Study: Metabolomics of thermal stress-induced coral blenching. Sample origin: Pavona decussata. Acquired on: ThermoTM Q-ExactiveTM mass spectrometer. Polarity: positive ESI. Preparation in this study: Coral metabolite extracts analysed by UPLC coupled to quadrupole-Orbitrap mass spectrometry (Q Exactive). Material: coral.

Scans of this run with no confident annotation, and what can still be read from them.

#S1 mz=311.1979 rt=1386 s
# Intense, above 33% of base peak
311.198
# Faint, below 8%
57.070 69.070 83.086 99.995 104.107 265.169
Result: Ion formula C19H28NaO2+; adduct and structure open. Another ion of the same compound would help confirm this.

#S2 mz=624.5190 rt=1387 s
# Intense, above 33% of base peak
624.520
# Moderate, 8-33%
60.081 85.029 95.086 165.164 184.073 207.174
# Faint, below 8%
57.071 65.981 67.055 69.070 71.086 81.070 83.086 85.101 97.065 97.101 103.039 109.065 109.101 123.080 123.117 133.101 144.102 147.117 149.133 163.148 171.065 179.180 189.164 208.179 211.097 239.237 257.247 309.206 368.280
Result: By mass alone: 165.164 C12H21+, 163.148 C12H19+, 149.133 C11H17+, 144.102 C7H14NO2+, 133.101 C10H13+, 123.117 C9H15+, 109.101 C8H13+, 103.039 C4H7O3+, 97.101 C7H13+, 97.065 C6H9O+, 95.086 C7H11+, 85.029 C4H5O2+, 83.086 C6H11+, 81.070 C6H9+, 71.086 C5H11+, 69.070 C5H9+, 60.081 C3H10N+, 57.071 C4H9+. No formula scored well. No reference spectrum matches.

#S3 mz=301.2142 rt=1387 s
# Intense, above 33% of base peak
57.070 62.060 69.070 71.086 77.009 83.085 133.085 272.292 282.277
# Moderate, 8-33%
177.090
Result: Ion formula C18H30NaO2+; adduct and structure open. Another ion of the same compound would help confirm this.

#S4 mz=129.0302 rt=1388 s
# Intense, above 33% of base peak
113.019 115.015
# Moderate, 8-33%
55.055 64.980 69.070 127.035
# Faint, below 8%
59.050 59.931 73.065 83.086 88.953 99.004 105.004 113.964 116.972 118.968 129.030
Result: No formula scored well. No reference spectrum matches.

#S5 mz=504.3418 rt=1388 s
# Intense, above 33% of base peak
104.107 [C5H14NO+] 445.269 [C21H43NaO6P+] 504.342 [C24H52NNaO6P+ precursor]
# Moderate, 8-33%
86.097 [C5H12N+] 446.272
# Faint, below 8%
146.982 [C2H5NaO4P+]
Result: A weak lead: LPC O-16:0, C24H52NO6P, [M+Na]+.

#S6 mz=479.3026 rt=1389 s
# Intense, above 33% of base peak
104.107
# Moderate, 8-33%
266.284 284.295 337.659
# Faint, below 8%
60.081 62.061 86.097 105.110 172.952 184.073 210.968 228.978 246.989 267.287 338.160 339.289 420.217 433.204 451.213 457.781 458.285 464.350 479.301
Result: By mass alone: 104.107 C5H14NO+, 86.097 C5H12N+. No formula scored well. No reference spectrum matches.

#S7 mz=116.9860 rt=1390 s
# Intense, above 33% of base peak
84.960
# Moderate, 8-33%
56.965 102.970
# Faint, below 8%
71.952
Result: Reads as inorganic or metal-containing ion.

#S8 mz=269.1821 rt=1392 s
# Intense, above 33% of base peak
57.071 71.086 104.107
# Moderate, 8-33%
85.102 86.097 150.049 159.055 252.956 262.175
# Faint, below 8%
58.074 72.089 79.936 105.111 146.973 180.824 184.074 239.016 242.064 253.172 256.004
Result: By mass alone: 104.107 C5H14NO+, 86.097 C5H12N+, 57.071 C4H9+. No formula scored well. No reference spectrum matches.

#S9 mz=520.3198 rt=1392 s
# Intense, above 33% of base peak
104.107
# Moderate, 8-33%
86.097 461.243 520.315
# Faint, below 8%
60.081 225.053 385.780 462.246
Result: By mass alone: 104.107 C5H14NO+, 86.097 C5H12N+. No formula scored well. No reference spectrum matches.

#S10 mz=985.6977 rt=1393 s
# Intense, above 33% of base peak
104.107 [C5H14NO+] 445.269 504.342 [C24H52NNaO6P+]
# Moderate, 8-33%
86.097 [C5H12N+]
# Faint, below 8%
105.110 446.272 482.360 505.346 985.692 [C48H104N2NaO12P2+ precursor]
Result: Tentative composition C48H104N2NaO12P2+.

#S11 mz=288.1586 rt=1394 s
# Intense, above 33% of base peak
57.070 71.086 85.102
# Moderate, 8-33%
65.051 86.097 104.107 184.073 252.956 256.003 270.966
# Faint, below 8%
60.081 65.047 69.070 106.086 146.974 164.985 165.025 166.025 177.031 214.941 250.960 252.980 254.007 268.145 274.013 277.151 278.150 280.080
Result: Formula candidates: C17H22NO3+, score 0.64. Top candidate: [M+H]+ of C17H21NO3. If C17H22NO3+: assigned ions: 104.107 C5H14NO+, 86.097 C5H12N+, 85.102 C6H13+, 71.086 C5H11+, 60.081 C3H10N+, 57.070 C4H9+. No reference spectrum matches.

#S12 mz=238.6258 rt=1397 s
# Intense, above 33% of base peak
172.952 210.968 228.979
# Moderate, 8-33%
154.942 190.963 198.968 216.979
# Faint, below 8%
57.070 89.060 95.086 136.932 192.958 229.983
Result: Reads as inorganic or metal-containing ion.

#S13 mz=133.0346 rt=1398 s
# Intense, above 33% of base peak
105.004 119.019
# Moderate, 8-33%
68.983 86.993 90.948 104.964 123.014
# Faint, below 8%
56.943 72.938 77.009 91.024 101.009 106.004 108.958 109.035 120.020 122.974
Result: Reads as magnesium adduct ion (MgC3H9O4+).

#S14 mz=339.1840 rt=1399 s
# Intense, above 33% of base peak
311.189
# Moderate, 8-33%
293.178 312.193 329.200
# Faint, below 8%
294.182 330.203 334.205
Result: Neutral losses: CO to 311.189, CH2O2 to 293.178. Formula candidates: C15H31O6S+, score 0.18. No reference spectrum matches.

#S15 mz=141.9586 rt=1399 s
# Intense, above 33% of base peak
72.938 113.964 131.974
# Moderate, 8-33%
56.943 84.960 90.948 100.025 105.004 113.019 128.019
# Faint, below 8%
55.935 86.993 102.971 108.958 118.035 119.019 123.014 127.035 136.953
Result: Reads as iron adduct ion (FeC3H4NO2+).
